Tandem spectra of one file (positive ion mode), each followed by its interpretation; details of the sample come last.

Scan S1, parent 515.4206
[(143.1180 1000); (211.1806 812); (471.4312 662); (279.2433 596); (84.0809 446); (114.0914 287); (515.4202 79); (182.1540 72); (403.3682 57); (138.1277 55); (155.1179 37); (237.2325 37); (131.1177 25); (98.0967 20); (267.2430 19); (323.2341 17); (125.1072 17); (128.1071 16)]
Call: Neutral losses: CO2 to 471.4312. Ion C32H55N2O3+, likely [M+H]+ of C32H54N2O3; structure open. Class: Prenol lipids. Retention 9.9 min.

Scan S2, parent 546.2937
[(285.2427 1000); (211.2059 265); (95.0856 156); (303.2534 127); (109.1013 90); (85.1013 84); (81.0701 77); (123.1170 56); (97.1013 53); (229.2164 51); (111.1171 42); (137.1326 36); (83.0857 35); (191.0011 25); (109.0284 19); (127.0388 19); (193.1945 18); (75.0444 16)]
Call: A weak lead: SQMG 14:0, C23H44O11S, [M+NH4]+. Retention 9.8 min.

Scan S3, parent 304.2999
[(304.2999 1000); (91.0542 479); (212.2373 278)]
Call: [M]+ of C21H38N: Benzododecinium, CCCCCCCCCCCC[N+](C)(C)Cc1ccccc1, or an isomer much like it. Class: Benzene and substituted derivatives. Retention 10.1 min.
Possible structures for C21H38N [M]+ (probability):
  Benzododecinium, CCCCCCCCCCCC[N+](C)(C)Cc1ccccc1 0.97
  not listed 0.03

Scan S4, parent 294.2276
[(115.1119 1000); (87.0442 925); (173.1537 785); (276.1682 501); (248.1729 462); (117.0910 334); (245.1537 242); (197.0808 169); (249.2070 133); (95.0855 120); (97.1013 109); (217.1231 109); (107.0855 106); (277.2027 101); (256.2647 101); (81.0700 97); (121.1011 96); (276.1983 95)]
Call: Neutral losses: CH3NO to 249.2070. Ion C14H32NO5+, likely [M+NH4]+ of C14H28O5; structure open. A better scan would help confirm this. Retention 9.9 min.

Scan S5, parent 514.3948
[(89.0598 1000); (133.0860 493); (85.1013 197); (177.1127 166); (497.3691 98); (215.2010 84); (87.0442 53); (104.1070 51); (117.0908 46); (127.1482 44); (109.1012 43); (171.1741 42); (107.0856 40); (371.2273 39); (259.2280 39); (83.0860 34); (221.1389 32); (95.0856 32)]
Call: [M+NH4]+ of C25H52O9; best candidate, uncertain: CCCCCCCCCOCCOCCOCCOCCOCCOCCOCCOCCO. Class: Organooxygen compounds. Retention 10.0 min.
Possible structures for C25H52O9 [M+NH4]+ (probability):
  CCCCCCCCCOCCOCCOCCOCCOCCOCCOCCOCCO 0.63
  not listed 0.37

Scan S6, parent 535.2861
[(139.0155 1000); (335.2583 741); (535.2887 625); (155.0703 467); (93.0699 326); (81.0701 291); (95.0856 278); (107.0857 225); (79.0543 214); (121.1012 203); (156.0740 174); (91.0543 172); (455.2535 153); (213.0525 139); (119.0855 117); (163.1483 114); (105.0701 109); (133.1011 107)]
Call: Ion formula probably C27H44NaO9+. This ion alone may not settle the call. Retention 9.8 min.

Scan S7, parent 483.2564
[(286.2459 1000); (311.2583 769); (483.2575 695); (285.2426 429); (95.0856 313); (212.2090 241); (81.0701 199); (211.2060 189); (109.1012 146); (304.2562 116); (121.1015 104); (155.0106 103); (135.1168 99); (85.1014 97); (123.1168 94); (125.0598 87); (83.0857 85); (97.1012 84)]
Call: Ion formula probably C23H40NaO9+. Retention 10.1 min.

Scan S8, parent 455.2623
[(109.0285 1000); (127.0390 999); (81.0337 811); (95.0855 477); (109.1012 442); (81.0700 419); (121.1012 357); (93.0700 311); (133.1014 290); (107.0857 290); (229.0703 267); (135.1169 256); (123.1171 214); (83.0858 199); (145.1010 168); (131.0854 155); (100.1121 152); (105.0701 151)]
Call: Ion C22H40NaO8+, likely [M+Na]+ of C22H40O8; structure open. A better scan would help confirm this. Retention 10.3 min.

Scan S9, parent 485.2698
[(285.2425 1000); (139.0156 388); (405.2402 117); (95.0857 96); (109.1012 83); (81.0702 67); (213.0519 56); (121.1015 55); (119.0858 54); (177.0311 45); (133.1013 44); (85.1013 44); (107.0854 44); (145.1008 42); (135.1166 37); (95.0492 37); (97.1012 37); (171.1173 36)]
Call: By mass alone: 121.1015 C9H13+, 119.0858 C9H11+, 109.1012 C8H13+, 95.0857 C7H11+, 81.0702 C6H9+. Retention 9.7 min.

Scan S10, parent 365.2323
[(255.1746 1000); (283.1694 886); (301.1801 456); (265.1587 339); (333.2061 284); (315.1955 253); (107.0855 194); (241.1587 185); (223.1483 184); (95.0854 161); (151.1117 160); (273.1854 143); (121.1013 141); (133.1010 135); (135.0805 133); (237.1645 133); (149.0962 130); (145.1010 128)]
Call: Neutral losses: CH4O to 333.2061. Ion C21H33O5+, likely [M+H]+ of C21H32O5; structure open. Retention 9.8 min.

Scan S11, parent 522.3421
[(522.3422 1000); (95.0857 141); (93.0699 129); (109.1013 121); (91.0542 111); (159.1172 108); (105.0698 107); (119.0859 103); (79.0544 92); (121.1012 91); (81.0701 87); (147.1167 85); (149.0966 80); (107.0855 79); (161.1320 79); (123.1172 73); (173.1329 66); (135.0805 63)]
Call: Ion formula probably C29H48NO7+. Retention 9.9 min.

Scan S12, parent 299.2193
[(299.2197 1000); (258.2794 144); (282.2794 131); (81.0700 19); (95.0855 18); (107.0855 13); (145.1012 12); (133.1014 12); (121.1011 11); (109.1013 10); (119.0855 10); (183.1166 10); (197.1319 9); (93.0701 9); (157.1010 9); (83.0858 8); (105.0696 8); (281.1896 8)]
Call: Ion formula C15H32NaO4+; adduct and structure open. This ion alone may not settle the call. Retention 10.0 min.

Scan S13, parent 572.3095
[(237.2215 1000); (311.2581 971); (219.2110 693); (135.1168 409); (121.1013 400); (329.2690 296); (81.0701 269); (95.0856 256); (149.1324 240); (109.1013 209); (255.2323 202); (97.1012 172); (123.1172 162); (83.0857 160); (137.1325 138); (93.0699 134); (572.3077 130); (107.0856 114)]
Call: Likely the lipid SQMG 16:1 (C25H46O11S, [M+NH4]+). Retention 10.0 min.

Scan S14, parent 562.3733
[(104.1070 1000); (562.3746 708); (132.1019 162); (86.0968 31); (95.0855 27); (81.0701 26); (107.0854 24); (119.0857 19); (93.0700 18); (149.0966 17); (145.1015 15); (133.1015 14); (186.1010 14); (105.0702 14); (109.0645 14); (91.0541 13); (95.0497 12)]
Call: Tentatively LDGCC 22:6, CCC=CCC=CCC=CCC=CCC=CCC=CCCC(=O)OCC(O)COC(OCC[N+](C)(C)C)C(=O)[O-] or a related isomer (C32H51NO7, [M+H]+). Retention 10.1 min.
Possible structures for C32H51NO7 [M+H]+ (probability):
  LDGCC 22:6, CCC=CCC=CCC=CCC=CCC=CCC=CCCC(=O)OCC(O)COC(OCC[N+](C)(C)C)C(=O)[O-] 0.67
  CCC=CCC=CCC=CCC=CCC=CCC=CCCC(=O)OC(CO)COC(OCC[N+](C)(C)C)C(=O)[O-] (in silico) 0.03
  not listed 0.30

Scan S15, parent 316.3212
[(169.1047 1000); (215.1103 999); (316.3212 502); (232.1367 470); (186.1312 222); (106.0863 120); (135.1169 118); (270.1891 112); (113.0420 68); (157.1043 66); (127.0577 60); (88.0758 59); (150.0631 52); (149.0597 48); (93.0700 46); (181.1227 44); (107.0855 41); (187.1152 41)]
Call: Ion C19H42NO2+, likely [M+NH4]+ of C19H38O2; structure open. Much of the strong signal is not assigned to this ion. Retention 9.9 min.

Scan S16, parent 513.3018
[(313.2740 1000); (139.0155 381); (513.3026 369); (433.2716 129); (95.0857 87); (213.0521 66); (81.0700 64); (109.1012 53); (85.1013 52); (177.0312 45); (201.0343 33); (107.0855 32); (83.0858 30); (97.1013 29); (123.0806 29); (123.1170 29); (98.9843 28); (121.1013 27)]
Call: By mass alone: 109.1012 C8H13+, 95.0857 C7H11+, 85.1013 C6H13+, 81.0700 C6H9+. Retention 10.3 min.

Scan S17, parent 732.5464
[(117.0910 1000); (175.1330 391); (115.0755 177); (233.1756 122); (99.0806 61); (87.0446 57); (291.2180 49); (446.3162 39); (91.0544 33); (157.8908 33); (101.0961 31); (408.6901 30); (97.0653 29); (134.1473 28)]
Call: Likely PPG (12), CC(O)COC(C)COC(C)COC(C)COC(C)COC(C)COC(C)COC(C)COC(C)COC(C)COC(C)COC(C)CO (C36H74O13, [M+NH4]+). Class: Organooxygen compounds. Retention 9.9 min.
Possible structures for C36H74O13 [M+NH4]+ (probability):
  PPG (12), CC(O)COC(C)COC(C)COC(C)COC(C)COC(C)COC(C)COC(C)COC(C)COC(C)COC(C)COC(C)CO 0.89
  not listed 0.11

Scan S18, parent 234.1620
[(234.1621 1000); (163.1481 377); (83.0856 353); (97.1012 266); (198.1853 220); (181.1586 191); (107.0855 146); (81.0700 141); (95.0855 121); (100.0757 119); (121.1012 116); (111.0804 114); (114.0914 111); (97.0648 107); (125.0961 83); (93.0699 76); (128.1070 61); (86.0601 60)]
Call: Neutral losses: HCl to 198.1853. Ion formula probably C12H25ClNO+. Retention 9.8 min.

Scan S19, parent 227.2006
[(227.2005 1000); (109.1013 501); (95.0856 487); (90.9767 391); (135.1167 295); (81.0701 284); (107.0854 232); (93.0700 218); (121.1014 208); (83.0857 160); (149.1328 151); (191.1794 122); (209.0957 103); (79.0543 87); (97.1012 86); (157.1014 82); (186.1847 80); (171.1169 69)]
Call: Neutral losses: 2 H2O to 191.1794. Ion C14H27O2+, likely [M+H]+ of C14H26O2; structure open. Retention 10.0 min.
Possible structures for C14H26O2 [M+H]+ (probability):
  14-hydroxytetradec-9-en-2-one, CC(=O)CCCCCCC=CCCCCO 0.12
  not listed 0.88

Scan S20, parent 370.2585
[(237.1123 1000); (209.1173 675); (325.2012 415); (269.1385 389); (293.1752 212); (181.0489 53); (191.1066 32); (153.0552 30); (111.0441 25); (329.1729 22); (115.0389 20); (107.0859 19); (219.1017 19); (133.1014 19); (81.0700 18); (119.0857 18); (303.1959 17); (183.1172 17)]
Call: Neutral losses: C2H7N to 325.2012. Ion formula probably C20H36NO5+. Retention 10.1 min.

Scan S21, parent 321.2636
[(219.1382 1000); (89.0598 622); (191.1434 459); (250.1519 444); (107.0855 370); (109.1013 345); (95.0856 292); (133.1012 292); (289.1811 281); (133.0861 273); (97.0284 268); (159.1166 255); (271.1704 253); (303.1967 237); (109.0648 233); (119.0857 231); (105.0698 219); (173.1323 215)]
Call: Ion C17H37O5+, likely [M+H]+ of C17H36O5; structure open. A better scan would help confirm this. Retention 10.1 min.
Possible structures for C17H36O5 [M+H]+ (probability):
  2-[2-[2-(2-nonoxyethoxy)ethoxy]ethoxy]ethanol, CCCCCCCCCOCCOCCOCCOCCO 0.24
  not listed 0.76

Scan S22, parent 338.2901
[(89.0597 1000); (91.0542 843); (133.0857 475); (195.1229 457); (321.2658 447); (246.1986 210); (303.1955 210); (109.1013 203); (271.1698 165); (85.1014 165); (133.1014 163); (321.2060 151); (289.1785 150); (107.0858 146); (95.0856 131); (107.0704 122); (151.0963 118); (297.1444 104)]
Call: Tentatively 2-[2-[2-(2-nonoxyethoxy)ethoxy]ethoxy]ethanol, CCCCCCCCCOCCOCCOCCOCCO or a related isomer (C17H36O5, [M+NH4]+). Class: Organooxygen compounds. Retention 10.1 min.
Possible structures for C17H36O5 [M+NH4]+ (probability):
  2-[2-[2-(2-nonoxyethoxy)ethoxy]ethoxy]ethanol, CCCCCCCCCOCCOCCOCCOCCO 0.34
  not listed 0.66

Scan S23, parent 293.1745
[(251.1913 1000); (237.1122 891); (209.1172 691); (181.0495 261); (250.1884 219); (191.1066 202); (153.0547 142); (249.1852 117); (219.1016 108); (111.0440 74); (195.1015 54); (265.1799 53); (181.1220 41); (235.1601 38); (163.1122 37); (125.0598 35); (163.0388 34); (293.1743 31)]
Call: Neutral losses: CO2 to 249.1852, C4H8 to 237.1122. Ion C17H25O4+, likely [M+H]+ of C17H24O4; structure open. Retention 10.1 min.

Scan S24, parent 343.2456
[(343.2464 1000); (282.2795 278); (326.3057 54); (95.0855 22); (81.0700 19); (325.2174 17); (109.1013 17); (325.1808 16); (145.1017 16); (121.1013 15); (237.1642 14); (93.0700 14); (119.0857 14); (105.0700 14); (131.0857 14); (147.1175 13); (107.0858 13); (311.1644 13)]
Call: Ion formula C17H36NaO5+; adduct and structure open. This ion alone may not settle the call. Retention 10.1 min.

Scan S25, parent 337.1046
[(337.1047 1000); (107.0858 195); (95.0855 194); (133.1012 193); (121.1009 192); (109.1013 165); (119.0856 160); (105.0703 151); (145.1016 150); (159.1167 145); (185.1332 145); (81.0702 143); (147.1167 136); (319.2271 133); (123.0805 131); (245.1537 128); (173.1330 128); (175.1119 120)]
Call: Ion formula probably C18H18NaO5+. A better scan would help confirm this. Retention 10.0 min.

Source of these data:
Source given for the study: environmental samples
Acquired on: Q Exactive
Extract: solid phase extraction (PPL), methanol
Method: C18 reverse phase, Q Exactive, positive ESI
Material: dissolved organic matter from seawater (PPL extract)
Study: Lab ETNP 2017 and 2018
Keywords: DOM, marine metabolomes
